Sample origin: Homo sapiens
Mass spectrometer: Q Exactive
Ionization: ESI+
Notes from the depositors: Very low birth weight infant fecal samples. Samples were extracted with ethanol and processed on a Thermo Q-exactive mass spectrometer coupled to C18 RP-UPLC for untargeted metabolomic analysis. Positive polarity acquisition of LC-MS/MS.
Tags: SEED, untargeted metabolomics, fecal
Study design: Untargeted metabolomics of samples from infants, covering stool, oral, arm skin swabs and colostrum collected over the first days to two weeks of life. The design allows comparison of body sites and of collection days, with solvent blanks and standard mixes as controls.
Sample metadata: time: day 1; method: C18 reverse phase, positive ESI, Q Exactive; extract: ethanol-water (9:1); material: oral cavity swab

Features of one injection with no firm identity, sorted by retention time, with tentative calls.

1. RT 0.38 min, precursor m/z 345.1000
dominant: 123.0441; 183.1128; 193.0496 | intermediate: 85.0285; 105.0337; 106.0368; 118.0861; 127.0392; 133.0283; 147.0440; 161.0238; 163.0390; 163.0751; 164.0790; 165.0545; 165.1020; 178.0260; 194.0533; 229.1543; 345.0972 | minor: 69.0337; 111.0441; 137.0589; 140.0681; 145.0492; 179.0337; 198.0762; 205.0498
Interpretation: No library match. No formula scored well. Small ions: 118.0861 C5H12NO2+, 85.0285 C4H5O2+.

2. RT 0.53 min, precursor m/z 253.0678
dominant: 84.9598; 87.0442 [C4H7O2+]; 95.0495 [C6H7O+]; 165.0889 [C8H14NaO2+]; 175.0968; 197.0810; 209.1017; 237.0743 | intermediate: 85.0286 [C4H5O2+]; 89.0599 [C4H9O2+]; 95.0856 [C7H11+]; 99.0440 [C5H7O2+]; 107.0858 [C8H11+]; 109.0648 [C7H9O+]; 125.0598 [C7H9O2+]; 133.0863 [C6H13O3+]; 143.1067; 161.0485; 162.0912; 163.0964; 177.0556 [C10H9O3+]; 178.0858; 181.0497 [C9H9O4+]; 195.1220; 196.0600; 233.0337; 236.0916; 238.1073
Interpretation: Tentative composition C10H14NaO6+. Another ion of the same compound would help confirm this. Confidence 0.76.

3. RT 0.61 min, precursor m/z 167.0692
dominant: 84.9599; 93.0700 [C7H9+]; 121.0649 [C8H9O+]; 126.0551; 140.0706; 149.0599 [C9H9O2+]; 167.0699 [C9H11O3+ (precursor)] | intermediate: 55.0184 [C3H3O+]; 56.9653; 79.0544 [C6H7+]; 85.0286 [C4H5O2+]; 85.0649 [C5H9O+]; 91.0543 [C7H7+]; 95.0492 [C6H7O+]; 97.0648 [C6H9O+]; 102.9704; 107.0492 [C7H7O+]; 107.0856; 108.0445; 109.0649 [C7H9O+]; 120.9809; 121.1014; 123.0448 [C7H7O2+]; 123.0807; 125.0598 [C7H9O2+]; 139.0755 [C8H11O2+]; 142.9670; 149.0963
Interpretation: Composition C9H11O3+; not identified further. May be an in-source fragment. Confidence 0.92.

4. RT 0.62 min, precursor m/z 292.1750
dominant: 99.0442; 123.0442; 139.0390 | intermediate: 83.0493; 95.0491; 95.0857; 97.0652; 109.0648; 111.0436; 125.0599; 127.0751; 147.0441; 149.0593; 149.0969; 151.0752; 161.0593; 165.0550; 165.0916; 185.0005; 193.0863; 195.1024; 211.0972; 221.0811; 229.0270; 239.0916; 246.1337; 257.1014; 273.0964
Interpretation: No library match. No formula scored well. Small ions: 149.0969 C10H13O+, 95.0857 C7H11+.

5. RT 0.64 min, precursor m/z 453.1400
dominant: 123.0441 [C7H7O2+]; 139.0391 [C7H7O3+] | intermediate: 140.0681; 147.0441 [C9H7O2+]; 151.0392 [C8H7O3+]; 165.0547 [C9H9O3+]; 207.0651 [C11H11O4+]; 291.0859 [C15H15O6+] | minor: 124.0475; 140.0428; 163.0393; 181.0489; 239.0894; 292.0902; 303.0877
Interpretation: Tentatively Catechin 7-O-glucopyranoside, OCC1OC(Oc2cc(O)c3c(c2)OC(c2ccc(O)c(O)c2)C(O)C3)C(O)C(O)C1O or a related isomer (C21H24O11, [M+H]+). Likely class: Flavonoids. Confidence 0.50.
Structure candidates for C21H24O11 [M+H]+, most likely first: Catechin 7-O-glucopyranoside, OCC1OC(Oc2cc(O)c3c(c2)OC(c2ccc(O)c(O)c2)C(O)C3)C(O)C(O)C1O (0.50) | Catechin-5-O-glucoside, OCC1OC(Oc2cc(O)cc3c2CC(O)C(c2ccc(O)c(O)c2)O3)C(O)C(O)C1O (0.17) | Catechin 4'-O-glucopyranoside, OCC1OC(Oc2ccc(C3Oc4cc(O)cc(O)c4CC3O)cc2O)C(O)C(O)C1O (0.07) | Catechin 3'-glucoside, OCC1OC(Oc2cc(C3Oc4cc(O)cc(O)c4CC3O)ccc2O)C(O)C(O)C1O (0.05) | not listed (0.21)

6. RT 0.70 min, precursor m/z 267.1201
dominant: 267.1205 [C12H20NaO5+ (precursor)] | intermediate: 99.0440 [C5H7O2+] | minor: 59.0497 [C3H7O+]; 71.0496 [C4H7O+]; 81.0700 [C6H9+]; 85.0285 [C4H5O2+]; 87.0443 [C4H7O2+]; 89.0599 [C4H9O2+]; 95.0495 [C6H7O+]; 95.0853 [C7H11+]; 99.0810 [C6H11O+]; 105.0697 [C8H9+]; 109.0649 [C7H9O+]; 111.0803 [C7H11O+]; 121.1015 [C9H13+]; 123.0442 [C7H7O2+]; 123.0809; 125.0602 [C7H9O2+]; 127.0745 [C7H11O2+]; 149.0958 [C10H13O+]; 167.0696 [C9H11O3+]; 167.1070 [C10H15O2+]; 173.0966 [C12H13O+]; 203.0224; 209.1165 [C12H17O3+]; 243.9678; 249.1479; 250.1447
Interpretation: Ion C12H20NaO5+, likely [M+Na]+ of C12H20O5; structure open. A better scan would help confirm this. Confidence 0.72.

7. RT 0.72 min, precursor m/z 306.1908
dominant: 60.0562; 85.0285 [C4H5O2+]; 97.0285 [C5H5O2+]; 99.0443 [C5H7O2+]; 103.0391 [C4H7O3+]; 127.0391 [C6H7O3+]; 165.0912 [C10H13O2+]; 253.1073; 287.1125 | intermediate: 69.0339 [C4H5O+]; 81.0700 [C6H9+]; 83.0494 [C5H7O+]; 95.0491 [C6H7O+]; 107.0856 [C8H11+]; 109.0649 [C7H9O+]; 127.0756 [C7H11O2+]; 129.0549 [C6H9O3+]; 135.0798; 137.0597 [C8H9O2+]; 145.0500 [C6H9O4+]; 147.8140; 161.0792; 165.0550 [C9H9O3+]; 225.1119 [C12H17O4+]; 235.0961; 271.1175; 288.1161; 291.8719
Interpretation: Tentative composition C14H28NO6+. A better scan would help confirm this. Confidence 0.75.

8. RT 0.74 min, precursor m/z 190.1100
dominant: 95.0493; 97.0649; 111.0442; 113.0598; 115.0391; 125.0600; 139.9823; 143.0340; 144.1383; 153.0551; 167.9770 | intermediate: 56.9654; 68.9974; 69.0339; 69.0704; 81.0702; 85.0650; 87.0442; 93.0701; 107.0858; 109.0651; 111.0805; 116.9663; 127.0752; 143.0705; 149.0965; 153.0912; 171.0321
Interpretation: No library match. No formula scored well. Small ions: 81.0702 C6H9+, 69.0704 C5H9+.
